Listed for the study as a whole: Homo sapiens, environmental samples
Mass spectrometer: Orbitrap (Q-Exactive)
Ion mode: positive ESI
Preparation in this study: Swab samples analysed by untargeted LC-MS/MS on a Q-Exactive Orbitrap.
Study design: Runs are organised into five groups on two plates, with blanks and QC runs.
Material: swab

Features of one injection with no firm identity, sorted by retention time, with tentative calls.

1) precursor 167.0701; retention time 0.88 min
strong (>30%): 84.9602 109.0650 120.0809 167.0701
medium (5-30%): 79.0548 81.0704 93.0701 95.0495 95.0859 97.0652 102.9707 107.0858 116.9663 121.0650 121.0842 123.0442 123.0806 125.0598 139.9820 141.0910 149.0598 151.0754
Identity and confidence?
Mass differences fit C2H2O to 125.0598, CO2 to 123.0806, CH2O2 to 121.0650, C3H2O3 to 81.0704. Small ions: 125.0598 C7H9O2+, 123.0806 C8H11O+, 123.0442 C7H7O2+, 121.0650 C8H9O+, 109.0650 C7H9O+, 107.0858 C8H11+, 97.0652 C6H9O+, 95.0859 C7H11+, 95.0495 C6H7O+, 93.0701 C7H9+, 81.0704 C6H9+, 79.0548 C6H7+. Formula: undetermined. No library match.

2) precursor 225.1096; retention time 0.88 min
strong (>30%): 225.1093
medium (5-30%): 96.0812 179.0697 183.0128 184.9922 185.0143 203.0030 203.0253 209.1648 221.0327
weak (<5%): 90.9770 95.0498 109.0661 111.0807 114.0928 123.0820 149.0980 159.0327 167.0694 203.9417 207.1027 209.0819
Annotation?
Ion formula probably C10H18NaO4+.

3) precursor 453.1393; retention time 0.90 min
strong (>30%): 123.0442 [C7H7O2+] 139.0389 [C7H7O3+]
medium (5-30%): 140.0439 140.0698 147.0437 [C9H7O2+] 165.0569 207.0683 291.0858 [C15H15O6+] 292.0945
Which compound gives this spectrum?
Tentatively Catechin 7-O-glucopyranoside, OCC1OC(Oc2cc(O)c3c(c2)OC(c2ccc(O)c(O)c2)C(O)C3)C(O)C(O)C1O or a related isomer (C21H24O11, [M+H]+). Likely class: Flavonoids. (p = 0.50).
Possible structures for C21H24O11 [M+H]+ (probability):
Catechin 7-O-glucopyranoside, OCC1OC(Oc2cc(O)c3c(c2)OC(c2ccc(O)c(O)c2)C(O)C3)C(O)C(O)C1O (50%)
Catechin-5-O-glucoside, OCC1OC(Oc2cc(O)cc3c2CC(O)C(c2ccc(O)c(O)c2)O3)C(O)C(O)C1O (17%)
Catechin 4'-O-glucopyranoside, OCC1OC(Oc2ccc(C3Oc4cc(O)cc(O)c4CC3O)cc2O)C(O)C(O)C1O (7%)
Catechin 3'-glucoside, OCC1OC(Oc2cc(C3Oc4cc(O)cc(O)c4CC3O)ccc2O)C(O)C(O)C1O (5%)
other (21%)

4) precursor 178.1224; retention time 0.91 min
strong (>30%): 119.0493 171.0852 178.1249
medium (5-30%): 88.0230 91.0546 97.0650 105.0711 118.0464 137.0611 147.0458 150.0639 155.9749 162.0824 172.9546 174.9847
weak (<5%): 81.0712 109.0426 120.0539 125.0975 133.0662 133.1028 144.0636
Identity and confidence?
Mass differences fit C3H9N to 119.0493. Small ions: 97.0650 C6H9O+, 91.0546 C7H7+. Often a marker: 91.0546 (benzyl or tropylium); isomers are possible. Formula: undetermined. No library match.

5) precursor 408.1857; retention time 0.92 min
strong (>30%): 167.0700 [C9H11O3+]
medium (5-30%): 140.0694 168.0762 193.0880 211.0963 [C11H15O4+] 229.1071 [C11H17O5+]
Annotation?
Tentatively COc1cc(CC(O)CO)cc(OC)c1OC1OC(CO)C(O)C(O)C1O or a related isomer (C17H26O10, [M+NH4]+). (p = 0.53).
Possible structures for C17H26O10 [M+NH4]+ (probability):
COc1cc(CC(O)CO)cc(OC)c1OC1OC(CO)C(O)C(O)C1O (53%)
Todatriol glucoside, COc1cc(CC(O)COC2OC(CO)C(O)C(O)C2O)cc(O)c1OC (10%)
COc1cc(CC(O)COC2OC(CO)C(O)C(O)C2O)cc(OC)c1O (6%)
other (31%)

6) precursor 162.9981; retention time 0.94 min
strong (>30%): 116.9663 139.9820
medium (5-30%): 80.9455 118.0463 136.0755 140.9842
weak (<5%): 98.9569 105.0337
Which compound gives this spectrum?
Likely inorganic or metal-containing ion. (p = 0.80)

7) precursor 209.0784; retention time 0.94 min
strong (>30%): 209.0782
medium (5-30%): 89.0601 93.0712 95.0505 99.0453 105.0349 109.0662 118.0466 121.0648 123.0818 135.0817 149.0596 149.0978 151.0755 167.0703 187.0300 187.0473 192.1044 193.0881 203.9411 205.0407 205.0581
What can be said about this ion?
Ion formula probably C9H14NaO4+. This scan alone may not settle the call.

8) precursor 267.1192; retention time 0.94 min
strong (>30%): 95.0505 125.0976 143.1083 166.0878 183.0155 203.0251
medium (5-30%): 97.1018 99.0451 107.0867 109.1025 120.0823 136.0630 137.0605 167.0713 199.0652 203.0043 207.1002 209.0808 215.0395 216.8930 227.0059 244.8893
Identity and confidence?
Small ions: 97.1018 C7H13+. Formula: undetermined. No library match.

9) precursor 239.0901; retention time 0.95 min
strong (>30%): 89.0601 [C4H9O2+] 133.0858
medium (5-30%): 90.0634
weak (<5%): 177.1119 195.1226
Best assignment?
Ion formula probably C12H15O5+. This scan alone may not settle the call. (p = 0.75)

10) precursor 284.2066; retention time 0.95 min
strong (>30%): 89.0601 [C4H9O2+] 133.0859 [C6H13O3+] 239.1486 [C10H23O6+ (C2H7N lost)]
medium (5-30%): 151.0963 [C6H15O4+] 177.1119 240.1519
Identity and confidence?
Tentatively 3,6,9,12,15-Pentaoxaheptadecan-1-ol, CCOCCOCCOCCOCCOCCO (C12H26O6, [M+NH4]+). (p = 0.55).
Possible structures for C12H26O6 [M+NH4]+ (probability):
3,6,9,12,15-Pentaoxaheptadecan-1-ol, CCOCCOCCOCCOCCOCCO (55%)
other (45%)

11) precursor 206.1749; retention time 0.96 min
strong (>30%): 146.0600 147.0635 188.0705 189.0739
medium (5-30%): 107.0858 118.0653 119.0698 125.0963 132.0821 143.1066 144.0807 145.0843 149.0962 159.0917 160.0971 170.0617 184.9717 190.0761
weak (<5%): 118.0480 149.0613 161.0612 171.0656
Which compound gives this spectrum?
Ion formula probably C10H24NO3+. Much of the strong signal is not assigned to this ion.

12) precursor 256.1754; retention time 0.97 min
strong (>30%): 89.0602 [C4H9O2+ (*CCOCCO)] 133.0859 [C6H13O3+ (*CCOCCOCCO)] 140.0681 239.1486 [C10H23O6+ (NH3 lost)]
medium (5-30%): 151.0963 [C6H15O4+ (*OCCOCCOCCO)] 177.1119 [C8H17O4+ (*CCOCCOCCOCCO)] 240.1519
weak (<5%): 90.0634 134.0893 195.1222 [C8H19O5+ (*OCCOCCOCCOCCO)]
What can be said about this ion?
[M+NH4]+ of C10H22O6, probably pentaethylene glycol, OCCOCCOCCOCCOCCO. (p = 0.89).
Possible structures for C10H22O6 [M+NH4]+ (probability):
pentaethylene glycol, OCCOCCOCCOCCOCCO (89%)
other (11%)

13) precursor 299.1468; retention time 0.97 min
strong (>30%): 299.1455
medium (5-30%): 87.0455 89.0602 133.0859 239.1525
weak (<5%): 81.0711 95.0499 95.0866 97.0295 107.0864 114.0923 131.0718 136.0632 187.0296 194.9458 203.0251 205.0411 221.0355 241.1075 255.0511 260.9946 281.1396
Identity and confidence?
Ion formula probably C13H24NaO6+. This scan alone may not settle the call.

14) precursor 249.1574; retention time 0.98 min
strong (>30%): 107.0858 [C8H11+] 125.0961 [C8H13O+] 136.0751 [C8H10NO+] 183.0132 249.1572 [precursor]
medium (5-30%): 83.0500 [C5H7O+] 99.0448 [C5H7O2+] 137.0781 143.1083 183.0995 221.0686
weak (<5%): 111.0814 [C7H11O+] 205.0387
What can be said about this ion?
Ion formula probably C12H22N2NaO2+. (p = 0.78)

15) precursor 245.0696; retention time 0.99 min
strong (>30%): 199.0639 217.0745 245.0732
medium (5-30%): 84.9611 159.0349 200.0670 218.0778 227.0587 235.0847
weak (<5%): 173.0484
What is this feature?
Likely metal adduct ion. (p = 0.85)

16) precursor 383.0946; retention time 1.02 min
strong (>30%): 383.0941 [precursor]
medium (5-30%): 140.0681 185.0419 [C6H10NaO5+] 221.0416 [C9H10NaO5+]
weak (<5%): 184.0746 186.0467 222.0478 225.1119 [C12H17O4+]
Identity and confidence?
[M+Na]+ of C15H20O10; probably COc1cc(C(=O)OC2OC(CO)C(O)C(O)C2O)cc(O)c1OC or a near isomer. (p = 0.84).
Possible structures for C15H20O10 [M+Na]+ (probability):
Benzoic acid + 1O, 2MeO, O-Hex, COc1cc(C(=O)OC2OC(CO)C(O)C(O)C2O)cc(OC)c1O (11%)
Glucosyringic acid, COc1cc(C(=O)O)cc(OC)c1OC1OC(CO)C(O)C(O)C1O (10%)
COc1cc(C(=O)OC2OC(CO)C(O)C(O)C2O)cc(O)c1OC (6%)
other (73%)

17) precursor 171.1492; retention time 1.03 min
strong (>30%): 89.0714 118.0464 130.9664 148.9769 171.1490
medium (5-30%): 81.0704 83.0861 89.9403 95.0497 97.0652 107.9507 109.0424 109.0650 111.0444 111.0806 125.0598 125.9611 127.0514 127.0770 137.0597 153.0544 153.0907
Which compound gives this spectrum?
Ion formula probably C9H19N2O+. Much of the strong signal is not assigned to this ion.

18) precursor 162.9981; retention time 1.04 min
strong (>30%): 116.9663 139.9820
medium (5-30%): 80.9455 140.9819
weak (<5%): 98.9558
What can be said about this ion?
Likely inorganic or metal-containing ion. (p = 0.80)

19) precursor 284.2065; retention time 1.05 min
strong (>30%): 89.0602 [C4H9O2+] 133.0859 [C6H13O3+] 239.1486 [C10H23O6+ (C2H7N lost)]
medium (5-30%): 177.1120 240.1519
weak (<5%): 134.0893 151.0964 [C6H15O4+]
Best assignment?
Tentatively 3,6,9,12,15-Pentaoxaheptadecan-1-ol, CCOCCOCCOCCOCCOCCO (C12H26O6, [M+NH4]+). (p = 0.55).
Possible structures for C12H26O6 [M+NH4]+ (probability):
3,6,9,12,15-Pentaoxaheptadecan-1-ol, CCOCCOCCOCCOCCOCCO (55%)
other (45%)

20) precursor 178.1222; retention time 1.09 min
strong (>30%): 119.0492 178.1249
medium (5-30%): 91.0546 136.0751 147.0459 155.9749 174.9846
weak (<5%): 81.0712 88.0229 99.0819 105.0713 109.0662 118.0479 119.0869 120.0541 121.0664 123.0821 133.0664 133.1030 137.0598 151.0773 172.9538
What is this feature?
Mass differences fit C3H6 to 136.0751, C3H9N to 119.0492. Small ions: 91.0546 C7H7+. Often a marker: 91.0546 (benzyl or tropylium); isomers are possible. Ranked ion formulas (unconfirmed): C11H16NO+ (27% of fragment height). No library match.

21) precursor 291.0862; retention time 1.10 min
strong (>30%): 123.0441 [C7H7O2+] 139.0388 [C7H7O3+] 259.1146
medium (5-30%): 136.0761 140.0421 147.0440 [C9H7O2+] 161.0618 165.0546 [C9H9O3+] 179.0714 182.0838 207.0655 [C11H11O4+ (C4H4O2 lost)] 260.1183 291.0880 [precursor]
weak (<5%): 151.0399
Annotation?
[M+H]+ of C15H14O6, probably epicatechin, Oc1cc(O)c2c(c1)OC(c1ccc(O)c(O)c1)C(O)C2. (p = 0.82).
Possible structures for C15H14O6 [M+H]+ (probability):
epicatechin, Oc1cc(O)c2c(c1)OC(c1ccc(O)c(O)c1)C(O)C2 (82%)
Oc1cc(O)c(CC2OC2c2ccc(O)c(O)c2)c(O)c1 (3%)
other (15%)

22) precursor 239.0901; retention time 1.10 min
strong (>30%): 140.0466 [C7H8O3+•] 155.0699 [C8H11O3+ (C4H4O2 lost)] 181.0493 [C9H9O4+ (C3H6O lost)] 207.0650 [C11H11O4+ (CH4O lost)]
medium (5-30%): 89.0603 [C4H9O2+] 95.0496 [C6H7O+] 99.0445 [C5H7O2+] 109.0661 123.0454 123.0818 137.0596 [C8H9O2+] 151.0765 165.0542 [C9H9O3+ (C3H6O2 lost)] 179.0722 193.0494 [C10H9O4+ (C2H6O lost)] 194.9433 195.0649 [C10H11O4+ (C2H4O lost)] 195.1252 215.0589 217.9624 223.0975 225.0744
Which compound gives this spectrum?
Ion formula probably C12H15O5+. This scan alone may not settle the call. (p = 0.76)
